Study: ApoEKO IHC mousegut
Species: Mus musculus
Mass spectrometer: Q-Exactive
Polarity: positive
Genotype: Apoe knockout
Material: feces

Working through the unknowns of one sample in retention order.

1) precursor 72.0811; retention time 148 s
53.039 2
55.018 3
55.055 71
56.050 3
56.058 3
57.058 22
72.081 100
Best ion formula, uncertain: C4H10N+. Possibly formed in the source. Estimated probability 0.87.

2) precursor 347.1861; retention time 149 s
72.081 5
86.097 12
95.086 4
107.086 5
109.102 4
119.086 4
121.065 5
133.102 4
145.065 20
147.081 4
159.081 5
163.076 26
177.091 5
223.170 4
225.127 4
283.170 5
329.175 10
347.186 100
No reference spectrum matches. No confident formula. Precursor loses H2O to 329.175, CH2O2 + H2O to 283.170. Low-mass fragments fit 107.086 C8H11+, 86.097 C5H12N+, 72.081 C4H10N+.

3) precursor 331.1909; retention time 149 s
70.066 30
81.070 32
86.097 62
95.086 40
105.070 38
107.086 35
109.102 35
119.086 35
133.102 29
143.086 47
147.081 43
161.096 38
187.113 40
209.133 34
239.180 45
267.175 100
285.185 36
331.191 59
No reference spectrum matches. No confident formula. Precursor loses CH2O2 to 285.185, CH2O2 + H2O to 267.175. Low-mass fragments fit 143.086 C11H11+, 95.086 C7H11+, 86.097 C5H12N+.

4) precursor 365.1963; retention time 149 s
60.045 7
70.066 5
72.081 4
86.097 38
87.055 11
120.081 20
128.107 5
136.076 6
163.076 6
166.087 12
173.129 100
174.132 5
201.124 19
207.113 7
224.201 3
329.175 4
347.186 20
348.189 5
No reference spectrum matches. No confident formula. Precursor loses H2O to 347.186. Low-mass fragments fit 173.129 C8H17N2O2+, 120.081 C8H10N+, 86.097 C5H12N+.

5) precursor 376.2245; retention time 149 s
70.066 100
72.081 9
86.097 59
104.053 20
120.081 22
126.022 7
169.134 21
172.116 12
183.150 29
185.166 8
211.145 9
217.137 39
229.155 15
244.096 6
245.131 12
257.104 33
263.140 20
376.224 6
Likely formula C20H29N3O4 ([M+H]+, ion C20H30N3O4+). Estimated probability 0.74.

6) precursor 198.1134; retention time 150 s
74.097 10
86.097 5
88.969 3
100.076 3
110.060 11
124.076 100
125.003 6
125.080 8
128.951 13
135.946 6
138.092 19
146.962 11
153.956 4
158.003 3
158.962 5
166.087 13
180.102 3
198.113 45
Fragment formulas: 138.092 C8H12NO+, 124.076 C7H10NO+. Likely formula C10H15NO3 ([M+H]+, ion C10H16NO3+). Estimated probability 0.77.
Chance of each structure for C10H15NO3 [M+H]+: 2-Carbomethoxytropinone, COC(=O)C1C(=O)CC2CCC1N2C (0.08); (4-ethyl-1-methyl-5-oxo-2H-pyrrol-2-yl) propanoate, CCC(=O)OC1C=C(CC)C(=O)N1C (0.03); something else (0.89)

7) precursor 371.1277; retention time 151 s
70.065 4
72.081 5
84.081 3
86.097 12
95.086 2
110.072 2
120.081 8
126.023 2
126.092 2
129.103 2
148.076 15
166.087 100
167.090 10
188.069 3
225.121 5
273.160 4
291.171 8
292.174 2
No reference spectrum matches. Formula candidates: C16H23N2O6S+, score 0.39. Low-mass fragments fit 120.081 C8H10N+, 86.097 C5H12N+, 72.081 C4H10N+.

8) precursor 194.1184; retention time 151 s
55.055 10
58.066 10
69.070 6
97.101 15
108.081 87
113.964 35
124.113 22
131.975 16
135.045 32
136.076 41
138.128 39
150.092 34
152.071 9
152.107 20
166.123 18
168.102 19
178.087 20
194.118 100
Fragments: 150.092 C9H12NO+, 138.128 C9H16N+, 136.076 C8H10NO+, 135.045 C8H7O2+, 124.113 C8H14N+, 108.081 C7H10N+. Likely formula C11H15NO2 ([M+H]+, ion C11H16NO2+). Estimated probability 0.80.
